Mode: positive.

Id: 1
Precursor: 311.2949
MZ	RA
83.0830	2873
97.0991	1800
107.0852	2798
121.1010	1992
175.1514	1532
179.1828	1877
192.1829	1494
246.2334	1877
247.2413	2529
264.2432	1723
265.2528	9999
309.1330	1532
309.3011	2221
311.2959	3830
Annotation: A weak lead: FA 18:1 ethyl ester, C20H38O2, [M+H]+. Elutes at 2.1 min.

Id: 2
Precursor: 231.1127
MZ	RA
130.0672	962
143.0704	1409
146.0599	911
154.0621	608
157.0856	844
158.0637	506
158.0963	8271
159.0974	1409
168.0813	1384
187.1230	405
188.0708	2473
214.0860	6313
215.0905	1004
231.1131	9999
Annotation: Likely Tetrahydroharman-3-carboxylic acid, CC1NC(C(=O)O)Cc2c1[nH]c1ccccc21 (C13H14N2O2, [M+H]+). Class: Harmala alkaloids. This scan alone may not settle the call. Confidence 0.80. Elutes at 2.2 min.
Chance of each structure for C13H14N2O2 [M+H]+: Tetrahydroharman-3-carboxylic acid, CC1NC(C(=O)O)Cc2c1[nH]c1ccccc21: 0.80; none of these: 0.20
Fragment ions: m/z 231.1131 C13H15N2O2+ (precursor); m/z 214.0860 C13H12NO2+ (NH3 lost); m/z 188.0708 C11H10NO2+ (C2H5N lost); m/z 187.1230 C12H15N2+ (CO2 lost); m/z 158.0963 C11H12N+ (C2H3NO2 lost); m/z 146.0599 C9H8NO+ (C4H7NO lost)

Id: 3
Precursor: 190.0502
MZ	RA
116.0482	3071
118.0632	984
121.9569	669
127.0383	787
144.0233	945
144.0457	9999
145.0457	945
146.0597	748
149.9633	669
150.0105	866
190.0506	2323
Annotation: Ion C10H8NO3+, likely [M+H]+ of C10H7NO3; structure open. Elutes at 2.2 min.

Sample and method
Source: Homo sapiens
Instrument: maXis
Sample metadata: material: feces; extract: methanol-water (1:1); clinical group: healthy; method: reverse phase C18, ESI positive, maXis II
Title: twin study
Tags: fecal, NAFLD, twins
MassIVE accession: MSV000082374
